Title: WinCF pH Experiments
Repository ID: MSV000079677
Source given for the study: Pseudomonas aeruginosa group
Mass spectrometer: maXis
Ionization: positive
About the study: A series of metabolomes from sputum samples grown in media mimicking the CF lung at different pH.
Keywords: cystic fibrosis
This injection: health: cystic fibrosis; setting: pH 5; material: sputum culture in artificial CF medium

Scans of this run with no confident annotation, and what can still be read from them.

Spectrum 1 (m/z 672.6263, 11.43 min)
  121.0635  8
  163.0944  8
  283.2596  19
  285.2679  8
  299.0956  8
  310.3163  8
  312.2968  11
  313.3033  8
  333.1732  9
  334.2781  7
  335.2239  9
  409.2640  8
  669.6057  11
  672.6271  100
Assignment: Composition C42H83NNaO3+; not identified further. This ion alone may not settle the call.

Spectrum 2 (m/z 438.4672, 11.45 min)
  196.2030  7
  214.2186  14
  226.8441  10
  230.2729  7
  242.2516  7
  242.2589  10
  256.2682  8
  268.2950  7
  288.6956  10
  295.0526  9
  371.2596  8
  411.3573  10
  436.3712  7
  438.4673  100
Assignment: Best ion formula, uncertain: C29H60NO+.

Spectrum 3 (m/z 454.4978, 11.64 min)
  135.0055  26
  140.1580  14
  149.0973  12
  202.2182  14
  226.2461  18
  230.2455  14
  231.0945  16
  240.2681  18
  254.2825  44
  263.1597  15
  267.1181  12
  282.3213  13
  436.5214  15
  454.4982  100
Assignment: Best ion formula, uncertain: C30H64NO+.

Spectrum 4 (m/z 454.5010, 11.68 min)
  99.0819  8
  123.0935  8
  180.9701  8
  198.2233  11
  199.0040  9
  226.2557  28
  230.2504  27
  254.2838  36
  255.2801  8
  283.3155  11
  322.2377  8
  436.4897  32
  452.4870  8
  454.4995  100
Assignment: Best ion formula, uncertain: C30H64NO+. This scan alone may not settle the call.

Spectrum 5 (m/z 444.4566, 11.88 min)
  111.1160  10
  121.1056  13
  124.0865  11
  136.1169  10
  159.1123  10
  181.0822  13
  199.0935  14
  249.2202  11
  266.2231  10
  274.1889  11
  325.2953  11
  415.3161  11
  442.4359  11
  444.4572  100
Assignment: Best ion formula, uncertain: C31H58N+.

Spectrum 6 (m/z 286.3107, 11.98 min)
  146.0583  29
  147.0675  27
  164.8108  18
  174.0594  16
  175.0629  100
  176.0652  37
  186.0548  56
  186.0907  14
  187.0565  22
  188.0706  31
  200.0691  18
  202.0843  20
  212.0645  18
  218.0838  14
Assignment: Unassigned.

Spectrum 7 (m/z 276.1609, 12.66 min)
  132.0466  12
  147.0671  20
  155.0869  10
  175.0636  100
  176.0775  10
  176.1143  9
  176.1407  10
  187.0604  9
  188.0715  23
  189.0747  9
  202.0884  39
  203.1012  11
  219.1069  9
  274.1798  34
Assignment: Likely formula C16H21NO3 ([M+H]+, ion C16H22NO3+). This scan alone may not settle the call.
Fragment ions: 147.0671 C9H9NO+•; 175.0636 C10H9NO2+•; 188.0715 C11H10NO2+ loss of C5H12O

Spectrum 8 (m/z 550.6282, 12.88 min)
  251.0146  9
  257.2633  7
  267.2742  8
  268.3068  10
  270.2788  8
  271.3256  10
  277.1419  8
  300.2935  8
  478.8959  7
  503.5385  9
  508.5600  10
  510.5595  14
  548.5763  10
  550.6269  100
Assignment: Best ion formula, uncertain: C38H80N+.

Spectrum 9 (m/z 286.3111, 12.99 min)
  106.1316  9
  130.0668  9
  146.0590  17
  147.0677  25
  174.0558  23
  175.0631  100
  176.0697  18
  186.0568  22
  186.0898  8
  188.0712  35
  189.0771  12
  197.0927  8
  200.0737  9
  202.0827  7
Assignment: Unassigned.

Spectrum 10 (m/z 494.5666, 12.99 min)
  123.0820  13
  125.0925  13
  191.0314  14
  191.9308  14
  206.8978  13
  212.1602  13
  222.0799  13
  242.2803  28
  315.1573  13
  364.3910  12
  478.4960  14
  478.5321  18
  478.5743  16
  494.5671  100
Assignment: Best ion formula, uncertain: C34H72N+. This scan alone may not settle the call. Some main peaks are unassigned, so the spectrum may be mixed.

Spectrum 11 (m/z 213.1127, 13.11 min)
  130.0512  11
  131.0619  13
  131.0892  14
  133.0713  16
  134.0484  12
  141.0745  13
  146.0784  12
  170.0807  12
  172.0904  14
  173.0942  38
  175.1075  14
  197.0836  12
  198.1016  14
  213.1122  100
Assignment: Not annotated.
